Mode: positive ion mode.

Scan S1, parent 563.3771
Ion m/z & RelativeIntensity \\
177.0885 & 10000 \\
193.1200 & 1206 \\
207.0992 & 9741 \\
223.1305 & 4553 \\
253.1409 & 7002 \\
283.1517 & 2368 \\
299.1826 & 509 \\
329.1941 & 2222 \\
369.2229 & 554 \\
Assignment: Candidate ion formulas, none certain: C27H56NaO10+, score 0.50. Retention time: 508 s.

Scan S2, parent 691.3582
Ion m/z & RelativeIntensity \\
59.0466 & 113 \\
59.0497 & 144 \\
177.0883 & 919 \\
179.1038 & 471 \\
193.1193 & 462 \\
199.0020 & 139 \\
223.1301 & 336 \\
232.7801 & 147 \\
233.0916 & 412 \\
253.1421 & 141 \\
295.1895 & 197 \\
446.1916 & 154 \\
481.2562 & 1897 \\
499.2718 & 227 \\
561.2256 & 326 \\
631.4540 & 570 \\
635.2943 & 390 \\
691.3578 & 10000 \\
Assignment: Precursor loses C4H8 to 635.2943. Low-mass fragments fit 59.0497 C3H7O+. Retention time: 497 s.

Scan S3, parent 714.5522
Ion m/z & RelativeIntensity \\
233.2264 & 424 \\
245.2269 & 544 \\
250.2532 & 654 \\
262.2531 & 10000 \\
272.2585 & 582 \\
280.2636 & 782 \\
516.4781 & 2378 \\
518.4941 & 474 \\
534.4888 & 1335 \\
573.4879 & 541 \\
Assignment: A weak lead: HexCer 34:2;O3, C40H75NO9, [M+H]+. (p = 0.63). Retention time: 480 s.
Peak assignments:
- m/z 233.2264 C17H29+
- m/z 245.2269 C18H29+
- m/z 250.2532 C17H32N+
- m/z 262.2531 C18H32N+
- m/z 272.2585 C16H34NO2+
- m/z 280.2636 C18H34NO+
- m/z 516.4781 C34H62NO2+
- m/z 518.4941 C34H64NO2+
- m/z 534.4888 C34H64NO3+
- m/z 573.4879 C37H65O4+

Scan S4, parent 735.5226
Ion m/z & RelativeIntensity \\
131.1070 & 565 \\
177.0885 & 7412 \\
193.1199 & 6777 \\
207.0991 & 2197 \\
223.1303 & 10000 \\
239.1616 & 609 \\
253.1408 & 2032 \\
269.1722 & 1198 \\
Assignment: Low-mass fragments fit 131.1070 C7H15O2+. Candidate ion formulas, none certain: C37H76NaO12+, score 0.25. Retention time: 481 s.

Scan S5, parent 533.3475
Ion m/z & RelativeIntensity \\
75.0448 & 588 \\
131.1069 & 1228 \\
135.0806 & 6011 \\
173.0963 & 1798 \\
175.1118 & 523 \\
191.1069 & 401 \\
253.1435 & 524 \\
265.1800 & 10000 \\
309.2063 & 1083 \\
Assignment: Likely CCCCOCCOCC(O)COc1ccc(C(C)(C)c2ccc(OCC(O)COCCCC)cc2)cc1 (C31H48O7, [M+H]+). Likely class: Benzene and substituted derivatives. (p = 0.74). Retention time: 501 s.
Structure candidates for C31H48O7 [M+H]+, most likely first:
- CCCCOCCOCC(O)COc1ccc(C(C)(C)c2ccc(OCC(O)COCCCC)cc2)cc1 0.74
- other 0.26
Peak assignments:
- m/z 75.0448 C3H7O2+
- m/z 131.1069 C7H15O2+
- m/z 135.0806 C9H11O+
- m/z 173.0963 C12H13O+
- m/z 175.1118 C12H15O+
- m/z 191.1069 C12H15O2+
- m/z 253.1435 C14H21O4+
- m/z 265.1800 C16H25O3+
- m/z 309.2063 C18H29O4+

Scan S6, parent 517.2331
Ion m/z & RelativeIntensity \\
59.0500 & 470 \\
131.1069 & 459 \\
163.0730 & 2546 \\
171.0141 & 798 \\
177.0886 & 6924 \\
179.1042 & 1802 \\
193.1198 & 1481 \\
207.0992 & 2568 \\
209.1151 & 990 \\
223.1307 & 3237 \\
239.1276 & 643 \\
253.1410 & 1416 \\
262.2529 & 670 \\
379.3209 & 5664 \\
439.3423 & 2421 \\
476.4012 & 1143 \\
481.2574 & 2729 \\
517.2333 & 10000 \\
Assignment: Ion formula probably C27H39ClNaO6+. This ion alone may not settle the call. (p = 0.73). Retention time: 479 s.
Peak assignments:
- m/z 59.0500 C3H7O+
- m/z 131.1069 C7H15O2+
- m/z 163.0730 C8H12NaO2+
- m/z 177.0886 C9H14NaO2+
- m/z 179.1042 C9H16NaO2+
- m/z 193.1198 C10H18NaO2+
- m/z 207.0992 C10H16NaO3+
- m/z 209.1151 C10H18NaO3+
- m/z 223.1307 C11H20NaO3+
- m/z 239.1276 C13H19O4+
- m/z 253.1410 C12H22NaO4+
- m/z 481.2574 C27H38NaO6+ loss of HCl
- m/z 517.2333 C27H39ClNaO6+ (precursor)

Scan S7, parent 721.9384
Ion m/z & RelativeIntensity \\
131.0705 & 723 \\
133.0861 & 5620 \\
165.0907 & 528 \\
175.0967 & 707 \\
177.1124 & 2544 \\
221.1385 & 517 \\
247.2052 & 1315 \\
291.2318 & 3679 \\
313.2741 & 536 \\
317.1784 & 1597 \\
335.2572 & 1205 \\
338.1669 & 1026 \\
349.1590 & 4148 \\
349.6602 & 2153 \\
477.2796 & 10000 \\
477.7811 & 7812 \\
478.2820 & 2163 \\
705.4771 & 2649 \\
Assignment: Low-mass fragments fit 133.0861 C6H13O3+, 131.0705 C6H11O3+. Retention time: 508 s.

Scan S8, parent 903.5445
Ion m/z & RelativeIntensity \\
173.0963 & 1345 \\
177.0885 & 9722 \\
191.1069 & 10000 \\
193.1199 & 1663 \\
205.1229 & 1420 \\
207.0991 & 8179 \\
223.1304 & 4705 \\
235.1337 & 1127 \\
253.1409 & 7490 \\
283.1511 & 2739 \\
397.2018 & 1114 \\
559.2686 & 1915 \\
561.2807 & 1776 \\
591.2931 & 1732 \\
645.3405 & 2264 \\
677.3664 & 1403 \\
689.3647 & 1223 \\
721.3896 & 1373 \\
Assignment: No annotation. Retention time: 500 s.

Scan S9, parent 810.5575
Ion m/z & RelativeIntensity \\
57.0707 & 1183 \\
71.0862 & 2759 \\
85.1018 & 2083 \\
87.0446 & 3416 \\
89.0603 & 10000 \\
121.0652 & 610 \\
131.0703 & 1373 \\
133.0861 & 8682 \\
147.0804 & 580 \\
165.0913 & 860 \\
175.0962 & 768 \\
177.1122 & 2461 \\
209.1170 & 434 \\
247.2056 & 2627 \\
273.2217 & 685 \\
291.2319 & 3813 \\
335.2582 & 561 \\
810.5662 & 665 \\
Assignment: [M+NH4]+ of C41H76O14; a weak lead is CCCCCCCCCc1ccc(OCCOCCOCCOCCOCCOCCOCCOCCOCCOCCOCCOCCOCCO)cc1 or something close to it. (p = 0.52). Retention time: 505 s.
Structure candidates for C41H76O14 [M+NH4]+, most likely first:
- CCCCCCCCCc1ccc(OCCOCCOCCOCCOCCOCCOCCOCCOCCOCCOCCOCCOCCO)cc1 0.23
- CCCCCCC(C)(C)c1ccc(OCCOCCOCCOCCOCCOCCOCCOCCOCCOCCOCCOCCOCCO)cc1 0.05
- CCC(C)CCC(CC)c1ccc(OCCOCCOCCOCCOCCOCCOCCOCCOCCOCCOCCOCCOCCO)cc1 0.05
- CCCCCC(C)(CC)c1ccc(OCCOCCOCCOCCOCCOCCOCCOCCOCCOCCOCCOCCOCCO)cc1 0.03
- other 0.64
Peak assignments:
- m/z 57.0707 C4H9+
- m/z 71.0862 C5H11+
- m/z 85.1018 C6H13+
- m/z 87.0446 C4H7O2+
- m/z 89.0603 C4H9O2+
- m/z 121.0652 C8H9O+
- m/z 131.0703 C6H11O3+
- m/z 133.0861 C6H13O3+
- m/z 147.0804 C10H11O+
- m/z 165.0913 C10H13O2+
- m/z 175.0962 C8H15O4+
- m/z 177.1122 C8H17O4+
- m/z 209.1170 C12H17O3+
- m/z 247.2056 C17H27O+
- m/z 273.2217 C19H29O+
- m/z 291.2319 C19H31O2+
- m/z 335.2582 C21H35O3+
- m/z 810.5662 C41H80NO14+ (precursor)

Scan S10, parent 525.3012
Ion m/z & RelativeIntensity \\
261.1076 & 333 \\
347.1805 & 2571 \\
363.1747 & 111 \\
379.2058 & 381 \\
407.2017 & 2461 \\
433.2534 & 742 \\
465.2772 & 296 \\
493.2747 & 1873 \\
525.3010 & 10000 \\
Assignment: Precursor loses CH4O to 493.2747. Candidate ion formulas, none certain: C35H41O4+, score 0.45. Retention time: 476 s.

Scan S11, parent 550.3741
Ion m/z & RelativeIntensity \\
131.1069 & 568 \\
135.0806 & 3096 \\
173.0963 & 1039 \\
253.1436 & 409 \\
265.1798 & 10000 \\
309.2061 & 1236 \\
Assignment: Tentatively CCCCOCCOCC(O)COc1ccc(C(C)(C)c2ccc(OCC(O)COCCCC)cc2)cc1 (C31H48O7, [M+NH4]+). Likely class: Benzene and substituted derivatives. (p = 0.65). Retention time: 501 s.
Structure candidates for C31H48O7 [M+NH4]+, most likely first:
- CCCCOCCOCC(O)COc1ccc(C(C)(C)c2ccc(OCC(O)COCCCC)cc2)cc1 0.65
- CC(C)COCCOCC(O)COc1ccc(C(C)(C)c2ccc(OCC(O)COCC(C)C)cc2)cc1 (in silico) 0.03
- other 0.32
Peak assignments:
- m/z 131.1069 C7H15O2+
- m/z 135.0806 C9H11O+
- m/z 173.0963 C12H13O+
- m/z 253.1436 C14H21O4+
- m/z 265.1798 C16H25O3+
- m/z 309.2061 C18H29O4+

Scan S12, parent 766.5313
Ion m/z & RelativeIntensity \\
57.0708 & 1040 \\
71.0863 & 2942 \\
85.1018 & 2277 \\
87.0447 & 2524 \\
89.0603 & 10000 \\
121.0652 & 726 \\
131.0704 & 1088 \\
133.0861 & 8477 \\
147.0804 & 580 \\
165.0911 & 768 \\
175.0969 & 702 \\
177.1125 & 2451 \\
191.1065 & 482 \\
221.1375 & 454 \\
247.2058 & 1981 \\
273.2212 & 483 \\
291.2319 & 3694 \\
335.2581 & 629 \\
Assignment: [M+NH4]+ of C39H72O13; a weak lead is CCCCCCCCCc1ccc(OCCOCCOCCOCCOCCOCCOCCOCCOCCOCCOCCOCCO)cc1 or something close to it. (p = 0.52). Retention time: 506 s.
Structure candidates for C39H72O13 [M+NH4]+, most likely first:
- CCCCCCCCCc1ccc(OCCOCCOCCOCCOCCOCCOCCOCCOCCOCCOCCOCCO)cc1 0.33
- CCCCCCC(C)(C)c1ccc(OCCOCCOCCOCCOCCOCCOCCOCCOCCOCCOCCOCCO)cc1 0.04
- other 0.63
Peak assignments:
- m/z 57.0708 C4H9+
- m/z 71.0863 C5H11+
- m/z 85.1018 C6H13+
- m/z 87.0447 C4H7O2+
- m/z 89.0603 C4H9O2+
- m/z 121.0652 C8H9O+
- m/z 131.0704 C6H11O3+
- m/z 133.0861 C6H13O3+
- m/z 147.0804 C10H11O+
- m/z 165.0911 C10H13O2+
- m/z 175.0969 C8H15O4+
- m/z 177.1125 C8H17O4+
- m/z 191.1065 C12H15O2+
- m/z 221.1375 C10H21O5+
- m/z 247.2058 C17H27O+
- m/z 273.2212 C19H29O+
- m/z 291.2319 C19H31O2+
- m/z 335.2581 C21H35O3+

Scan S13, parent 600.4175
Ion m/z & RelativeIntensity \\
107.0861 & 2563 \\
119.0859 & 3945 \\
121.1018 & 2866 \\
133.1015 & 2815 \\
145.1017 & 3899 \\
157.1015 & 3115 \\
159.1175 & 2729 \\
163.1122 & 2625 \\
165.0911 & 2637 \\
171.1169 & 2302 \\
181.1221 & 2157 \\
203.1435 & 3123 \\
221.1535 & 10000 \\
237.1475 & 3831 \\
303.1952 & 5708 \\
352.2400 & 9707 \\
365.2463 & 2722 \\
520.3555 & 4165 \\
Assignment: Low-mass fragments fit 171.1169 C13H15+, 163.1122 C11H15O+, 159.1175 C12H15+, 157.1015 C12H13+, 145.1017 C11H13+, 133.1015 C10H13+, 121.1018 C9H13+, 119.0859 C9H11+, 107.0861 C8H11+. Retention time: 481 s.

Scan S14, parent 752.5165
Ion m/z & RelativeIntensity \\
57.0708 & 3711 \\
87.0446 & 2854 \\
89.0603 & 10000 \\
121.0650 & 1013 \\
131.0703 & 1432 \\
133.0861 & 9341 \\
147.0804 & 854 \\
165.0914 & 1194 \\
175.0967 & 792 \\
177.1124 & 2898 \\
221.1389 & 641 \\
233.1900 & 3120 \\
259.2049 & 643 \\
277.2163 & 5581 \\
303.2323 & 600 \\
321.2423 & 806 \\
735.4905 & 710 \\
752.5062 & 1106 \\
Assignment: Likely CC(C)(C)CC(C)(C)c1ccc(OCCOCCOCCOCCOCCOCCOCCOCCOCCOCCOCCOCCO)cc1 (C38H70O13, [M+NH4]+). Likely class: Benzene and substituted derivatives. (p = 0.73). Retention time: 487 s.
Structure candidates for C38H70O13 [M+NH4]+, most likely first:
- CC(C)(C)CC(C)(C)c1ccc(OCCOCCOCCOCCOCCOCCOCCOCCOCCOCCOCCOCCO)cc1 0.73
- CCCCCCCCc1ccc(OCCOCCOCCOCCOCCOCCOCCOCCOCCOCCOCCOCCO)cc1 0.04
- other 0.23
Peak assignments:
- m/z 57.0708 C4H9+
- m/z 87.0446 C4H7O2+
- m/z 89.0603 C4H9O2+
- m/z 121.0650 C8H9O+
- m/z 131.0703 C6H11O3+
- m/z 133.0861 C6H13O3+
- m/z 147.0804 C10H11O+
- m/z 165.0914 C10H13O2+
- m/z 175.0967 C8H15O4+
- m/z 177.1124 C8H17O4+
- m/z 221.1389 C10H21O5+
- m/z 233.1900 C16H25O+
- m/z 259.2049 C18H27O+
- m/z 277.2163 C18H29O2+
- m/z 303.2323 C20H31O2+
- m/z 321.2423 C20H33O3+
- m/z 735.4905 C38H71O13+ loss of NH3

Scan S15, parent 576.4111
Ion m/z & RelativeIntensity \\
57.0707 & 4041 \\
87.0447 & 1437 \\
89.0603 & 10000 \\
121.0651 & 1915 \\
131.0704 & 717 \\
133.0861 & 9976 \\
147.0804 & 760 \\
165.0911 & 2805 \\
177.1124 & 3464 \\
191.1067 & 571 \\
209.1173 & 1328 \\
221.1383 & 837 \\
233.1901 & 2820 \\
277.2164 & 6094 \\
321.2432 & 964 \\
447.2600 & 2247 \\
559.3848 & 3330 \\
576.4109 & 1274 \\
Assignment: Tentatively Anapoe-X-114, CC(C)(C)CC(C)(C)c1ccc(OCCOCCOCCOCCOCCOCCOCCOCCO)cc1 (C30H54O9, [M+NH4]+). (p = 0.54). Retention time: 491 s.
Structure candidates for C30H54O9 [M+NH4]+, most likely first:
- Anapoe-X-114, CC(C)(C)CC(C)(C)c1ccc(OCCOCCOCCOCCOCCOCCOCCOCCO)cc1 0.54
- CCCCCCCCc1ccc(OCCOCCOCCOCCOCCOCCOCCOCCO)cc1 0.11
- other 0.35
Peak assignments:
- m/z 57.0707 C4H9+
- m/z 87.0447 C4H7O2+
- m/z 89.0603 C4H9O2+
- m/z 121.0651 C8H9O+
- m/z 131.0704 C6H11O3+
- m/z 133.0861 C6H13O3+
- m/z 147.0804 C10H11O+
- m/z 165.0911 C10H13O2+
- m/z 177.1124 C8H17O4+
- m/z 191.1067 C12H15O2+
- m/z 209.1173 C12H17O3+
- m/z 221.1383 C10H21O5+
- m/z 233.1901 C16H25O+
- m/z 277.2164 C18H29O2+
- m/z 447.2600 C22H39O9+
- m/z 559.3848 C30H55O9+ loss of NH3
- m/z 576.4109 C30H58NO9+ (precursor)

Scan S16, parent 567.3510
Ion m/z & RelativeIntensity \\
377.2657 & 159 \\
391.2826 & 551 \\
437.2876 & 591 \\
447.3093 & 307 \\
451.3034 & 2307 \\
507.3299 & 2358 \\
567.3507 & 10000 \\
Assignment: [M+Na]+ of C29H52O9; a weak lead is CCCCCCCCCCCC(CCCCCC(CC(=O)OC(CO)COC(C)=O)OC(C)=O)OC(C)=O or something close to it. Likely class: Carboxylic acids and derivatives. (p = 0.53). Retention time: 494 s.
Structure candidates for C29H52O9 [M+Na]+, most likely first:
- CCCCCCCCCCCCC(CCCCC(CC(=O)OC(CO)COC(C)=O)OC(C)=O)OC(C)=O 0.17
- CCCCCCCCCCCCCCC(CCC(CC(=O)OC(CO)COC(C)=O)OC(C)=O)OC(C)=O 0.15
- CCCCCCCCCCCC(CCCCCC(CC(=O)OC(CO)COC(C)=O)OC(C)=O)OC(C)=O 0.12
- CCCCCCCCCCCCCC(CCCC(CC(=O)OC(CO)COC(C)=O)OC(C)=O)OC(C)=O 0.12
- CCCCCCCCCCCCCCC(CCC(CC(=O)OCC(O)COC(C)=O)OC(C)=O)OC(C)=O 0.03
- other 0.41
Peak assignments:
- m/z 377.2657 C21H38NaO4+
- m/z 391.2826 C22H40NaO4+
- m/z 437.2876 C23H42NaO6+
- m/z 451.3034 C24H44NaO6+
- m/z 507.3299 C27H48NaO7+ loss of C2H4O2
- m/z 567.3507 C29H52NaO9+ (precursor)

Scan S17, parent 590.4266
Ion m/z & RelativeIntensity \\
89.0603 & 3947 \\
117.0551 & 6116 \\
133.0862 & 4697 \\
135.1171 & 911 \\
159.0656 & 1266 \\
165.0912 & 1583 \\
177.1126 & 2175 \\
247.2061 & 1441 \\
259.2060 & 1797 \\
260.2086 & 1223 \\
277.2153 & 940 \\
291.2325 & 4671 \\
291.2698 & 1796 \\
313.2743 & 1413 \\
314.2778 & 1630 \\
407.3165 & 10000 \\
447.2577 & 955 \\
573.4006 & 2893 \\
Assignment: Ion formula probably C31H60NO9+. (p = 0.79). Retention time: 504 s.
Peak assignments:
- m/z 117.0551 C5H9O3+
- m/z 135.1171 C10H15+
- m/z 159.0656 C7H11O4+
- m/z 165.0912 C10H13O2+
- m/z 247.2061 C17H27O+
- m/z 259.2060 C18H27O+
- m/z 277.2153 C18H29O2+
- m/z 291.2325 C19H31O2+
- m/z 291.2698 C20H35O+
- m/z 313.2743 C19H37O3+
- m/z 447.2577 C22H39O9+
- m/z 573.4006 C31H57O9+ loss of NH3

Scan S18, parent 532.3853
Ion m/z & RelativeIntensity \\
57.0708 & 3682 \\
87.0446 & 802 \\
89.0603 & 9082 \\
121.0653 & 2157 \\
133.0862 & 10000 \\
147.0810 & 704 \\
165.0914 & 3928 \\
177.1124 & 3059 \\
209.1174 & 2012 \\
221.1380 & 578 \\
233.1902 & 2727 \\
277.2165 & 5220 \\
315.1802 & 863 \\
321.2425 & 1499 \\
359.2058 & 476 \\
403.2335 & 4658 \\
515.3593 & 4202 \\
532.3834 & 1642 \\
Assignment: Likely CC(C)(C)CC(C)(C)c1ccc(OCCOCCOCCOCCOCCOCCOCCO)cc1 (C28H50O8, [M+NH4]+). Likely class: Benzene and substituted derivatives. (p = 0.79). Retention time: 492 s.
Structure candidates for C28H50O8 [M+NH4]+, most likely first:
- CC(C)(C)CC(C)(C)c1ccc(OCCOCCOCCOCCOCCOCCOCCO)cc1 0.79
- other 0.21
Peak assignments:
- m/z 57.0708 C4H9+
- m/z 87.0446 C4H7O2+
- m/z 121.0653 C8H9O+
- m/z 147.0810 C10H11O+
- m/z 165.0914 C10H13O2+
- m/z 209.1174 C12H17O3+
- m/z 233.1902 C16H25O+
- m/z 277.2165 C18H29O2+
- m/z 315.1802 C16H27O6+
- m/z 359.2058 C18H31O7+
- m/z 403.2335 C20H35O8+
- m/z 515.3593 C28H51O8+ loss of NH3
- m/z 532.3834 C28H54NO8+ (precursor)

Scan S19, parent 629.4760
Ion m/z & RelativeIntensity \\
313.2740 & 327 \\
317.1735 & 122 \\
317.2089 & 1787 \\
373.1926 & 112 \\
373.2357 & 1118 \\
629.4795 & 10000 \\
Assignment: Ion formula probably C37H66NaO6+. Retention time: 495 s.
Peak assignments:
- m/z 313.2740 C19H37O3+
- m/z 317.2089 C18H30NaO3+
- m/z 373.2357 C21H34NaO4+
- m/z 629.4795 C37H66NaO6+ (precursor)

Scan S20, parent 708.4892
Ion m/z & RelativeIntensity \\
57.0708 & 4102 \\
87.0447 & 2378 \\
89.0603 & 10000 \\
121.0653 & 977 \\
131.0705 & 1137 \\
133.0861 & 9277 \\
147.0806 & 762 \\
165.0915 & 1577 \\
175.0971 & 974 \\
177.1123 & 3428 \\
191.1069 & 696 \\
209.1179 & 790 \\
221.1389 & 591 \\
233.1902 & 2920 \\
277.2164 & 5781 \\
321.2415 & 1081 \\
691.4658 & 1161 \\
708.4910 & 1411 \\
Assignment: Tentatively Octoxynol-11, CC(C)(C)CC(C)(C)c1ccc(OCCOCCOCCOCCOCCOCCOCCOCCOCCOCCOCCO)cc1 (C36H66O12, [M+NH4]+). (p = 0.57). Retention time: 488 s.
Structure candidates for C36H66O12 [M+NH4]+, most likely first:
- Octoxynol-11, CC(C)(C)CC(C)(C)c1ccc(OCCOCCOCCOCCOCCOCCOCCOCCOCCOCCOCCO)cc1 0.57
- CCCCCCCCc1ccc(OCCOCCOCCOCCOCCOCCOCCOCCOCCOCCOCCO)cc1 0.08
- other 0.35
Peak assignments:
- m/z 57.0708 C4H9+
- m/z 87.0447 C4H7O2+
- m/z 89.0603 C4H9O2+
- m/z 121.0653 C8H9O+
- m/z 131.0705 C6H11O3+
- m/z 133.0861 C6H13O3+
- m/z 147.0806 C10H11O+
- m/z 165.0915 C10H13O2+
- m/z 175.0971 C8H15O4+
- m/z 177.1123 C8H17O4+
- m/z 191.1069 C12H15O2+
- m/z 209.1179 C12H17O3+
- m/z 221.1389 C10H21O5+
- m/z 233.1902 C16H25O+
- m/z 277.2164 C18H29O2+
- m/z 321.2415 C20H33O3+
- m/z 691.4658 C36H67O12+ loss of NH3
- m/z 708.4910 C36H70NO12+ (precursor)

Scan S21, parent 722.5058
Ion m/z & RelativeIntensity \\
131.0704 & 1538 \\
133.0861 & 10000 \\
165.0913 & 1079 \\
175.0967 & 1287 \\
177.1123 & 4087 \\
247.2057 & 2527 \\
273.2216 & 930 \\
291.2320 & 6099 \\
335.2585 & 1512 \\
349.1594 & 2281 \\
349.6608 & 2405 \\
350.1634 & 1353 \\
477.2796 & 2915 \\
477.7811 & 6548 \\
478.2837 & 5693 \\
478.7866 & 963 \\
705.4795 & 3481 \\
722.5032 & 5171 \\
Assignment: [M+NH4]+ of C37H68O12; a weak lead is CCCCCCCCCc1ccc(OCCOCCOCCOCCOCCOCCOCCOCCOCCOCCOCCO)cc1 or something close to it. Likely class: Phenol ethers. (p = 0.52). Retention time: 507 s.
Structure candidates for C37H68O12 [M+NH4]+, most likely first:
- CCCCCCCCCc1ccc(OCCOCCOCCOCCOCCOCCOCCOCCOCCOCCOCCO)cc1 0.39
- CCCCCCC(C)(C)c1ccc(OCCOCCOCCOCCOCCOCCOCCOCCOCCOCCOCCO)cc1 0.05
- CCC(C)CCC(CC)c1ccc(OCCOCCOCCOCCOCCOCCOCCOCCOCCOCCOCCO)cc1 0.05
- CCCCCC(C)(CC)c1ccc(OCCOCCOCCOCCOCCOCCOCCOCCOCCOCCOCCO)cc1 0.04
- other 0.47
Peak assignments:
- m/z 131.0704 C6H11O3+
- m/z 133.0861 C6H13O3+
- m/z 165.0913 C10H13O2+
- m/z 175.0967 C8H15O4+
- m/z 177.1123 C8H17O4+
- m/z 247.2057 C17H27O+
- m/z 273.2216 C19H29O+
- m/z 291.2320 C19H31O2+
- m/z 335.2585 C21H35O3+
- m/z 705.4795 C37H69O12+ loss of NH3
- m/z 722.5032 C37H72NO12+ (precursor)

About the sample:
Source: Hibiscus sabdariffa
Mass spectrometer: Orbitrap Fusion
Sample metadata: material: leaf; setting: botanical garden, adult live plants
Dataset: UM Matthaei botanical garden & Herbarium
